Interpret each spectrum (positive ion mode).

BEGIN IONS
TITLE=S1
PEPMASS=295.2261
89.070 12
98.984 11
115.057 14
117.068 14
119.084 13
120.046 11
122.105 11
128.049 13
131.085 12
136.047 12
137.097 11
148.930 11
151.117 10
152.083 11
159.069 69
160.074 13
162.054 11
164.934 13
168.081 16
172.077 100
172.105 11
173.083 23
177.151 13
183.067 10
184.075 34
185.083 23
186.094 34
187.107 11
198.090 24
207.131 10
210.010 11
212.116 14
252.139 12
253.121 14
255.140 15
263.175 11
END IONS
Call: Low-mass fragments fit 137.097 C9H13O+, 89.070 C3H9N2O+. No formula scored well. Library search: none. Retention time: 6.6 min.

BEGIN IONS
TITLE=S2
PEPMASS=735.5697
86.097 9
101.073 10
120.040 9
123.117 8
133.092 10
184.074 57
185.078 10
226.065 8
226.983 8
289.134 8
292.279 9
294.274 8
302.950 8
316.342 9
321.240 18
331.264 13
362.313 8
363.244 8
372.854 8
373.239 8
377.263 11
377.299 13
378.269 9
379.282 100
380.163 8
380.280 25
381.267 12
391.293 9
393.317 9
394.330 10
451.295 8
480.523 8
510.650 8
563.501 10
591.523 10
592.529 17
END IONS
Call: Low-mass fragments fit 123.117 C9H15+, 86.097 C5H12N+. No formula scored well. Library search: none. Retention time: 8.7 min.

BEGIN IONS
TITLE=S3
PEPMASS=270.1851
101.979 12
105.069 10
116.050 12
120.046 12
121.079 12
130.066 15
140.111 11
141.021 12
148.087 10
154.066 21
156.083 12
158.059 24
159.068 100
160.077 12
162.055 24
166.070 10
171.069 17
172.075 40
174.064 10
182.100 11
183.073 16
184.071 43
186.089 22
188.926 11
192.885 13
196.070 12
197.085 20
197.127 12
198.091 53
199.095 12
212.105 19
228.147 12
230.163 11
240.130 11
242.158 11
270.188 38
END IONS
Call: Low-mass fragments fit 130.066 C9H8N+, 116.050 C8H6N+. No formula scored well. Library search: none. Retention time: 5.7 min.

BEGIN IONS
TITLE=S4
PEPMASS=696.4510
85.031 29
107.089 20
111.045 25 C6H7O2+
117.052 15
129.053 29 C6H9O3+
133.068 14
135.116 30 C10H15+
145.053 13
147.064 33 C6H11O4+
153.053 21 C8H9O3+
153.127 70 C10H17O+
157.053 24 C10H7NO+•
164.089 14
164.152 23
171.067 23 C11H9NO+•
171.107 13
171.141 32
172.136 15
181.159 57 C12H21O+
183.062 18
189.150 31 C13H19N+•
199.169 100 C12H23O2+
201.078 18 C12H11NO2+•
213.082 27
228.982 14 C4H5O11+
239.096 19 C15H13NO2+•
267.113 13
308.225 13
315.104 17
317.273 13 C21H35NO+•
341.226 13 C26H29+
371.313 14 C22H43O4+
395.237 14
409.284 24
555.342 19
667.495 15
END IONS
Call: Best ion formula, uncertain: C34H66NO13+. Confidence 0.74. Retention time: 7.7 min.

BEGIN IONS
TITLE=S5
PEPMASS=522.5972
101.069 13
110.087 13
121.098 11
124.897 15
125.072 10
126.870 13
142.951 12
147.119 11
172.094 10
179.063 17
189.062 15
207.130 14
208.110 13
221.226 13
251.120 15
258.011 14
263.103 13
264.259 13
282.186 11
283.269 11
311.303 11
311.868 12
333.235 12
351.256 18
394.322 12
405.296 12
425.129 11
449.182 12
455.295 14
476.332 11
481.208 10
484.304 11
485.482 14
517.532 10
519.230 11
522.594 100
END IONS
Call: Best ion formula, uncertain: C36H76N+. Much of the strong signal is not assigned to this ion. Retention time: 8.6 min.

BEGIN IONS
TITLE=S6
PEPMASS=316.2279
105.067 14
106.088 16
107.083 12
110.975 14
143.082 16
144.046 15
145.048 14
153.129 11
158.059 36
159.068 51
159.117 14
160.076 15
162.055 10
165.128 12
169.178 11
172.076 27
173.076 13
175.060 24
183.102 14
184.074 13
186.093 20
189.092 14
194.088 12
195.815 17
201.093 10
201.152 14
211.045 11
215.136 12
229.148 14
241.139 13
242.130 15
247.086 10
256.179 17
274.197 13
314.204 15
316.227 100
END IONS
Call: Composition C20H30NO2+; not identified further. Retention time: 7.1 min.

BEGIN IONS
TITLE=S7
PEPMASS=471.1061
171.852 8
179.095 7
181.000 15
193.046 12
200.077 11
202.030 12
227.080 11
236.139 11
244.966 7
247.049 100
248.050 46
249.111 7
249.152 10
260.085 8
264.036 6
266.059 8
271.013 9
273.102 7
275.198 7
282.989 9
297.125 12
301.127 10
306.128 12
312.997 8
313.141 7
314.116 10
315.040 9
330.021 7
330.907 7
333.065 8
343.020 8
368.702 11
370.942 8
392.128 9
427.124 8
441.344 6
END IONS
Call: Formula candidates: C14H25N4O10P2+ (92% of fragment height). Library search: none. Retention time: 4.8 min.

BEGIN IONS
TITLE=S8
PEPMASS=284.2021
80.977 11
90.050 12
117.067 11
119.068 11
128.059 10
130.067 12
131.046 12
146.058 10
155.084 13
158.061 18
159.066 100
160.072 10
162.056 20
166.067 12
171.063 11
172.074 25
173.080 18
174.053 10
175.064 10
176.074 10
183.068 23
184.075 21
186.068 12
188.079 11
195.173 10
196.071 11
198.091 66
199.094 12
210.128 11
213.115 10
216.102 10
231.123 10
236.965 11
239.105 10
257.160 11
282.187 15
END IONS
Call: C19H26NO+; most likely C19H25NO as [M+H]+. No structure assigned. Retention time: 6.2 min.

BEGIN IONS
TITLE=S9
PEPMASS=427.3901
81.069 13 C6H9+
85.029 14 C4H5O2+
98.108 13
98.984 12
107.083 12
109.105 17
117.070 16 C9H9+
164.929 8
170.095 9
172.094 8
207.076 7
233.152 13 C15H21O2+
235.081 8
239.115 12
257.150 9
267.172 10
290.122 8
291.278 11
299.934 8
305.224 10
324.325 100 C21H42NO+
324.402 12
325.225 9
325.328 23
326.330 12
327.221 8
328.150 8
336.360 9 C23H46N+
340.012 8
345.185 8
347.171 7
354.135 8
370.179 9
375.234 9
396.184 11
425.384 9
END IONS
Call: C25H51N2O3+; most likely C25H50N2O3 as [M+H]+. No structure assigned. Confidence 0.74. Retention time: 7.8 min.
Chance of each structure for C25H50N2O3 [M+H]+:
carboxymethyl-dimethyl-[3-(octadecanoylamino)propyl]azanium, CCCCCCCCCCCCCCCCCC(=O)NCCC[N+](C)(C)CC(=O)[O-] 38%
CC(C)CCCCCCCCCCCCCCC(=O)NCCC[N+](C)(C)CC(=O)[O-] 8%
none of these 54%

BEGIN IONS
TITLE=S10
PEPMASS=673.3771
122.111 3
125.130 3
129.063 3
136.128 3
163.150 3
167.003 3
189.147 5 C10H21O3+
211.131 9
221.001 3
246.983 3
273.145 3 C15H22NaO3+
308.159 4
313.162 3
315.107 32
316.112 11
323.225 3
333.118 6
337.155 3
340.272 3
347.138 3
351.212 3
357.141 3
361.274 4 C23H37O3+
363.249 6 C20H36NaO4+
380.819 4
381.261 43
382.266 8
401.229 3
503.247 16
504.249 4
527.321 18
528.323 9
531.156 3
553.093 3
593.228 3
673.378 100 precursor
END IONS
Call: Tentatively Rha-Rha-C10-C10, CCCCCCCC(CC(=O)O)OC(=O)CC(CCCCCCC)OC1OC(C)C(O)C(O)C1OC1OC(C)C(O)C(O)C1O or a related isomer (C32H58O13, [M+Na]+). Confidence 0.61. Retention time: 7.0 min.
Chance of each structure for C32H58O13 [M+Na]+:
Rha-Rha-C10-C10, CCCCCCCC(CC(=O)O)OC(=O)CC(CCCCCCC)OC1OC(C)C(O)C(O)C1OC1OC(C)C(O)C(O)C1O 61%
CCCCCCCC(CC(=O)O)OC(=O)CC(CCCCCCC)OC1OC(C)C(O)C(OC2OC(C)C(O)C(O)C2O)C1O 6%
CCCCCCCC(CC(=O)O)OC(=O)CC(CCCCCCC)OC1(OC2OC(C)C(O)C(O)C2O)COC(C)C(O)C1O 5%
CCCCCC(C)C(CC(=O)O)OC(=O)CC(OC1OC(C)C(O)C(O)C1OC1OC(C)C(O)C(O)C1O)C(C)CCCCC 4%
none of these 24%

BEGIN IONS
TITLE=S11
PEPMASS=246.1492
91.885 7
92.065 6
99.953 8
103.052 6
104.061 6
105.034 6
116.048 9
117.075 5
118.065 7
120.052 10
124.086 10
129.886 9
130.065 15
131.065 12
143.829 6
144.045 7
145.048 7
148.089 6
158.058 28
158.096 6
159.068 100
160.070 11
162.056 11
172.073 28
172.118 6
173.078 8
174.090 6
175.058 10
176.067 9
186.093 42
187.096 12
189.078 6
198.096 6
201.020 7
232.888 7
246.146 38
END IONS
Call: Composition C15H20NO2+; not identified further. A better scan would help confirm this. Retention time: 5.1 min.

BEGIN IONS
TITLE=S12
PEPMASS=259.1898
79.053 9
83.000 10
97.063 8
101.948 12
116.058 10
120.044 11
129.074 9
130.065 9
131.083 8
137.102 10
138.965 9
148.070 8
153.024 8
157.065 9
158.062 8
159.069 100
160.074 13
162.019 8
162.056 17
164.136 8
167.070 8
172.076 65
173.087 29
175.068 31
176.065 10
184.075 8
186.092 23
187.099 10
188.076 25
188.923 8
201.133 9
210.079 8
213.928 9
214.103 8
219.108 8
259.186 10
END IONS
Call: Low-mass fragments fit 130.065 C9H8N+. No formula scored well. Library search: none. Retention time: 5.9 min.

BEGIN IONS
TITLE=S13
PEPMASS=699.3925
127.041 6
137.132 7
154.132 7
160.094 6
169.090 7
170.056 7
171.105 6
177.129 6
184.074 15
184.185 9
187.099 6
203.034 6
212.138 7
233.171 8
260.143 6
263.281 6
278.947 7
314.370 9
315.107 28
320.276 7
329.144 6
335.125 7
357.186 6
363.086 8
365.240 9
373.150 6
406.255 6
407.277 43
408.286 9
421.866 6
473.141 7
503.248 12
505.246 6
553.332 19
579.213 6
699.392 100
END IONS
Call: Losses from the precursor: C6H10O4 to 553.332. Low-mass fragments fit 137.132 C10H17+. No formula scored well. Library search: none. Retention time: 7.4 min.

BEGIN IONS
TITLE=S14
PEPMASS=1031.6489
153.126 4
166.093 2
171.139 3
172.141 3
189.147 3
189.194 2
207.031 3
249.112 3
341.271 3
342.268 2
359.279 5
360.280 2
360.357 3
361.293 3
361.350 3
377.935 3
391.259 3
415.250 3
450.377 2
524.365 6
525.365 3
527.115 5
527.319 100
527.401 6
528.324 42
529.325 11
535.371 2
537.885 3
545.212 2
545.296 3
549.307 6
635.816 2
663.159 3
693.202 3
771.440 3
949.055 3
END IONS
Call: Best ion formula, uncertain: C52H96NaO18+. Much of the strong signal is not assigned to this ion. Retention time: 7.5 min.

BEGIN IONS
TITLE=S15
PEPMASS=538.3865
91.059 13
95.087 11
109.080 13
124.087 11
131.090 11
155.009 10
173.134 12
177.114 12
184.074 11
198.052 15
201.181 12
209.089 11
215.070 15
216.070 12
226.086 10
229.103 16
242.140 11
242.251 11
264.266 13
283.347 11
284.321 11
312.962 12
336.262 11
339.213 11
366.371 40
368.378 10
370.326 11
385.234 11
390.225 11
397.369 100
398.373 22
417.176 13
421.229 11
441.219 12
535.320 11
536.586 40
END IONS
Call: Best ion formula, uncertain: C27H57NO7P+. Retention time: 9.0 min.

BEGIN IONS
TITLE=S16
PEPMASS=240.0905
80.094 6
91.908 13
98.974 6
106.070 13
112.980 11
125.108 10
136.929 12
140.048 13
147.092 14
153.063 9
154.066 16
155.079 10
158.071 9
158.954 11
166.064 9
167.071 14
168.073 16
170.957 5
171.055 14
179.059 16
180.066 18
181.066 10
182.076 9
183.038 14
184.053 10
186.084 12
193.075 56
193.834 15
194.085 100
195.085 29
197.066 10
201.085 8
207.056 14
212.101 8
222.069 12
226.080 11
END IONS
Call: Losses from the precursor: CH2O2 to 194.085. Low-mass fragments fit 125.108 C7H13N2+. No formula scored well. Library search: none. Retention time: 5.6 min.

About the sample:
Organism or sample type: Pseudomonas aeruginosa
Acquired on: maXis
Sample: treatment: no bicarbonate (control); strain: PAO1
Study: Bicarbonate and Pseudomonas 3D
